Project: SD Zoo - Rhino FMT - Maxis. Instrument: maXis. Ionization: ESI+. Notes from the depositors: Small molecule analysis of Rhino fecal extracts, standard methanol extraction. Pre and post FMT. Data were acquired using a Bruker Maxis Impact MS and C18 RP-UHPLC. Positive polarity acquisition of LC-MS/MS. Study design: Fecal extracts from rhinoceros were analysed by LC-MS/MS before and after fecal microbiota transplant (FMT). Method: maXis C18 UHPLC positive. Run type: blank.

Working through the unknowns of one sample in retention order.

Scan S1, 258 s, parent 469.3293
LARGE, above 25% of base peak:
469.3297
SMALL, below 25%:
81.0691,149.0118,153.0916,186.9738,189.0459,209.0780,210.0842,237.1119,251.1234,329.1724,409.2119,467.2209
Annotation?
Best ion formula, uncertain: C28H46NaO4+. Likely class: Benzene and substituted derivatives. Confidence 0.70.
Annotated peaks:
- m/z 153.0916 C9H13O2+
- m/z 329.1724 C18H26NaO4+ (C10H20 lost)
- m/z 469.3297 C28H46NaO4+ precursor
Structure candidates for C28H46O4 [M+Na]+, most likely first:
- bis(2-propylheptyl) benzene-1,2-dicarboxylate, CCCCCC(CCC)COC(=O)c1ccccc1C(=O)OCC(CCC)CCCCC: 0.06
- bis(5-methyl-2-propan-2-ylhexyl) benzene-1,2-dicarboxylate, CC(C)CCC(COC(=O)c1ccccc1C(=O)OCC(CCC(C)C)C(C)C)C(C)C: 0.05
- none of these: 0.89

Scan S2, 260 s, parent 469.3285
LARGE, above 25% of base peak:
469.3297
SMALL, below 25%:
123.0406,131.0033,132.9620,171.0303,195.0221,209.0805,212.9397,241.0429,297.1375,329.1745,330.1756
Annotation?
Best ion formula, uncertain: C28H46NaO4+. A better scan would help confirm this.

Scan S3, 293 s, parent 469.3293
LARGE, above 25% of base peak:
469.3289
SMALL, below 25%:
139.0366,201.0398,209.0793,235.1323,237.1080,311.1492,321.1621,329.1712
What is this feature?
Likely formula C28H46O4 ([M+Na]+, ion C28H46NaO4+). Likely class: Benzene and substituted derivatives. Confidence 0.70.
Annotated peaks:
- m/z 139.0366 C5H8NaO3+
- m/z 329.1712 C18H26NaO4+ (C10H20 lost)
- m/z 469.3289 C28H46NaO4+ precursor
Structure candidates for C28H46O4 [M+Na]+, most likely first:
- bis(2-propylheptyl) benzene-1,2-dicarboxylate, CCCCCC(CCC)COC(=O)c1ccccc1C(=O)OCC(CCC)CCCCC: 0.05
- bis(5-methyl-2-propan-2-ylhexyl) benzene-1,2-dicarboxylate, CC(C)CCC(COC(=O)c1ccccc1C(=O)OCC(CCC(C)C)C(C)C)C(C)C: 0.05
- none of these: 0.90

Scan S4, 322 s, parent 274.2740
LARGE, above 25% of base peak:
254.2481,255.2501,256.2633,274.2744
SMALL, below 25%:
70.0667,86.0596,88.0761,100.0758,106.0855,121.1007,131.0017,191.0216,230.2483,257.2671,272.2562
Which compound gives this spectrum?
Composition C16H36NO2+; not identified further.

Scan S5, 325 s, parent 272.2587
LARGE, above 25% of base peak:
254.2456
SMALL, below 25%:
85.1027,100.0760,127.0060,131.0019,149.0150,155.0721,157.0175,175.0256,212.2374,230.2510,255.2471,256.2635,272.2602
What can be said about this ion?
Composition C16H34NO2+; not identified further. A better scan would help confirm this.

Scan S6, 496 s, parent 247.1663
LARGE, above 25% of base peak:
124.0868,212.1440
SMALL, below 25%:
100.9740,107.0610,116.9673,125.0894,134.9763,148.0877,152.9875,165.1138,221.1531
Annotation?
Best ion formula, uncertain: C12H19N6+. Confidence 0.74.
Annotated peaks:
- m/z 107.0610 C6H7N2+ (C6H12N4 lost)
- m/z 124.0868 C6H10N3+ (C6H9N3 lost)
- m/z 148.0877 C8H10N3+ (C4H9N3 lost)
- m/z 165.1138 C8H13N4+ (C4H6N2 lost)
- m/z 221.1531 C10H17N6+ (C2H2 lost)

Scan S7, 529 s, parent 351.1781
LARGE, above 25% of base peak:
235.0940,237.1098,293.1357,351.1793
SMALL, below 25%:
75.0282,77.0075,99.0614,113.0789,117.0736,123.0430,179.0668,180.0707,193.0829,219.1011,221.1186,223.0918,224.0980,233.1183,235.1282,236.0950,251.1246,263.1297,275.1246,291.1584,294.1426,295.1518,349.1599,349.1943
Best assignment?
Likely formula C17H28O6 ([M+Na]+, ion C17H28NaO6+). Confidence 0.80.
Annotated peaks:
- m/z 219.1011 C11H16NaO3+ (C6H12O3 lost)
- m/z 221.1186 C13H17O3+ (C4H11NaO3 lost)
- m/z 233.1183 C14H17O3+ (C3H11NaO3 lost)
- m/z 235.0940 C11H16NaO4+ (C6H12O2 lost)
- m/z 251.1246 C12H20NaO4+ (C5H8O2 lost)
- m/z 263.1297 C15H19O4+ (C2H9NaO2 lost)
- m/z 275.1246 C14H20NaO4+ (C3H8O2 lost)
- m/z 291.1584 C15H24NaO4+ (C2H4O2 lost)
- m/z 293.1357 C14H22NaO5+ (C3H6O lost)
- m/z 351.1793 C17H28NaO6+ precursor

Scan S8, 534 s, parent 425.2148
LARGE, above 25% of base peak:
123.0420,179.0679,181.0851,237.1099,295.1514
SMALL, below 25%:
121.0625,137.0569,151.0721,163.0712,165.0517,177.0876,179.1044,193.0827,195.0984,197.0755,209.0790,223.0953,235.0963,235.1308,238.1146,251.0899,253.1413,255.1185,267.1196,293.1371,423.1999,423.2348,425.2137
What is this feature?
Likely formula C20H34O8 ([M+Na]+, ion C20H34NaO8+). Confidence 0.90.
Annotated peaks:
- m/z 121.0625 C6H10NaO+
- m/z 165.0517 C7H10NaO3+
- m/z 179.1044 C9H16NaO2+
- m/z 235.0963 C11H16NaO4+ (C9H18O4 lost)
- m/z 251.0899 C11H16NaO5+ (C9H18O3 lost)
- m/z 253.1413 C12H22NaO4+ (C8H12O4 lost)
- m/z 267.1196 C12H20NaO5+ (C8H14O3 lost)
- m/z 293.1371 C14H22NaO5+ (C6H12O3 lost)
- m/z 425.2137 C20H34NaO8+ precursor

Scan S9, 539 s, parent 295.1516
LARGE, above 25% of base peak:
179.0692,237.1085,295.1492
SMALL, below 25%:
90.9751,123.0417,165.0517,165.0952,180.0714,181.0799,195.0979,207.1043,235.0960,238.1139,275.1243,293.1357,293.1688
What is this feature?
Formula candidates: C12H27N2O2S2+ 0.12. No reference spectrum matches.

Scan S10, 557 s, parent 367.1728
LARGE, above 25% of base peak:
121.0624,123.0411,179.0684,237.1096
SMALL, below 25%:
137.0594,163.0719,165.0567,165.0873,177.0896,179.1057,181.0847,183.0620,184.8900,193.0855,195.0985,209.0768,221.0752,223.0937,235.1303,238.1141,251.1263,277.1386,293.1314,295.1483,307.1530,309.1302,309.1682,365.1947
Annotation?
Likely formula C17H28O7 ([M+Na]+, ion C17H28NaO7+). A better scan would help confirm this. Confidence 0.79.
Annotated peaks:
- m/z 121.0624 C6H10NaO+
- m/z 179.1057 C9H16NaO2+ (C8H12O5 lost)
- m/z 183.0620 C7H12NaO4+ (C10H16O3 lost)
- m/z 251.1263 C12H20NaO4+ (C5H8O3 lost)
- m/z 307.1530 C15H24NaO5+ (C2H4O2 lost)
- m/z 309.1302 C14H22NaO6+ (C3H6O lost)
- m/z 309.1682 C15H26NaO5+ (C2H2O2 lost)

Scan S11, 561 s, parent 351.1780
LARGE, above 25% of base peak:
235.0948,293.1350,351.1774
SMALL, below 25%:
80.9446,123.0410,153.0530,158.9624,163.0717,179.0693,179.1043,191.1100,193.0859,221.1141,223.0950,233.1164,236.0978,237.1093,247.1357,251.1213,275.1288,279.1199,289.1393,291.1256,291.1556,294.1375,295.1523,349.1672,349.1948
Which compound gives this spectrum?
Likely formula C17H28O6 ([M+Na]+, ion C17H28NaO6+). Confidence 0.83.
Annotated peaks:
- m/z 153.0530 C6H10NaO3+ (C11H18O3 lost)
- m/z 179.1043 C9H16NaO2+ (C8H12O4 lost)
- m/z 221.1141 C11H18NaO3+ (C6H10O3 lost)
- m/z 235.0948 C11H16NaO4+ (C6H12O2 lost)
- m/z 279.1199 C13H20NaO5+ (C4H8O lost)
- m/z 291.1556 C15H24NaO4+ (C2H4O2 lost)
- m/z 293.1350 C14H22NaO5+ (C3H6O lost)
- m/z 351.1774 C17H28NaO6+ precursor

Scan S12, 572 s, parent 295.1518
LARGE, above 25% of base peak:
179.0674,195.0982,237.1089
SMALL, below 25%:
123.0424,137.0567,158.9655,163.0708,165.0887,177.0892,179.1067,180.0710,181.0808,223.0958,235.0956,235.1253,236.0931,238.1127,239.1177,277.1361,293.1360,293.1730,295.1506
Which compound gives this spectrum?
Best ion formula, uncertain: C14H24NaO5+. Confidence 0.80.
Annotated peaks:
- m/z 179.1067 C11H15O2+ (C3H9NaO3 lost)
- m/z 235.0956 C11H16NaO4+ (C3H8O lost)
Structure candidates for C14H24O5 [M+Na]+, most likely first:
- 1,2-bis[(4S)-2,2-dimethyl-1,3-dioxolan-4-yl]but-3-en-2-ol, C=CC(O)(CC1COC(C)(C)O1)C1COC(C)(C)O1: 0.16
- none of these: 0.84

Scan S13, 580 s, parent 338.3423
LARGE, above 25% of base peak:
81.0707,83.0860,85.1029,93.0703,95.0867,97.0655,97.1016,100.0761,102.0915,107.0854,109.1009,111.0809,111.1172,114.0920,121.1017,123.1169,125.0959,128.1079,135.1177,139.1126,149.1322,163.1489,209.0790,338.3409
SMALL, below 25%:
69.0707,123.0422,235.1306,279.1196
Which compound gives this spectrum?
Likely formula C22H43NO ([M+H]+, ion C22H44NO+). Likely class: Fatty Acyls. Confidence 0.94.
Annotated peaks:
- m/z 69.0707 C5H9+
- m/z 81.0707 C6H9+
- m/z 83.0860 C6H11+
- m/z 93.0703 C7H9+
- m/z 95.0867 C7H11+
- m/z 97.0655 C6H9O+
- m/z 97.1016 C7H13+
- m/z 100.0761 C5H10NO+
- m/z 102.0915 C5H12NO+
- m/z 107.0854 C8H11+
- m/z 109.1009 C8H13+
- m/z 111.0809 C7H11O+
- m/z 111.1172 C8H15+
- m/z 114.0920 C6H12NO+
- m/z 121.1017 C9H13+
- m/z 123.1169 C9H15+
- m/z 125.0959 C8H13O+
- m/z 128.1079 C7H14NO+
- m/z 135.1177 C10H15+
- m/z 139.1126 C9H15O+ (C13H29N lost)
- m/z 149.1322 C11H17+ (C11H27NO lost)
- m/z 163.1489 C12H19+ (C10H25NO lost)
- m/z 338.3409 C22H44NO+ precursor

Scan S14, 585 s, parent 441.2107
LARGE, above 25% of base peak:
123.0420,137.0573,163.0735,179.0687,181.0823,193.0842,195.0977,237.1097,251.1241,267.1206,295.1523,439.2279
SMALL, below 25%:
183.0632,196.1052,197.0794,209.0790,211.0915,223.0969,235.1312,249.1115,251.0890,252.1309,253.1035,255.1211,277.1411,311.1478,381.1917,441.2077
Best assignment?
Likely formula C20H34O9 ([M+Na]+, ion C20H34NaO9+). A better scan would help confirm this. Confidence 0.75.
Annotated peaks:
- m/z 183.0632 C7H12NaO4+
- m/z 249.1115 C12H18NaO4+ (C8H16O5 lost)
- m/z 251.0890 C11H16NaO5+ (C9H18O4 lost)
- m/z 253.1035 C11H18NaO5+ (C9H16O4 lost)
- m/z 255.1211 C11H20NaO5+ (C9H14O4 lost)
- m/z 267.1206 C12H20NaO5+ (C8H14O4 lost)
- m/z 277.1411 C14H22NaO4+ (C6H12O5 lost)
- m/z 441.2077 C20H34NaO9+ precursor

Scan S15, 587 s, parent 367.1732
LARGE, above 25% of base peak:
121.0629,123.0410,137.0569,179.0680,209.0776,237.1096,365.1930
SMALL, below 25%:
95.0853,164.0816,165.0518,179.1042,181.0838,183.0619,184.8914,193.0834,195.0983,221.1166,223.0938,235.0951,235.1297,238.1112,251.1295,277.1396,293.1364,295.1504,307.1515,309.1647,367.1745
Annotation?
Likely formula C17H28O7 ([M+Na]+, ion C17H28NaO7+). Confidence 0.80.
Annotated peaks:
- m/z 95.0853 C7H11+
- m/z 121.0629 C6H10NaO+
- m/z 165.0518 C7H10NaO3+
- m/z 179.1042 C9H16NaO2+ (C8H12O5 lost)
- m/z 221.1166 C11H18NaO3+ (C6H10O4 lost)
- m/z 235.0951 C11H16NaO4+ (C6H12O3 lost)
- m/z 251.1295 C14H19O4+ (C3H9NaO3 lost)
- m/z 293.1364 C14H22NaO5+ (C3H6O2 lost)
- m/z 307.1515 C15H24NaO5+ (C2H4O2 lost)
- m/z 367.1745 C17H28NaO7+ precursor
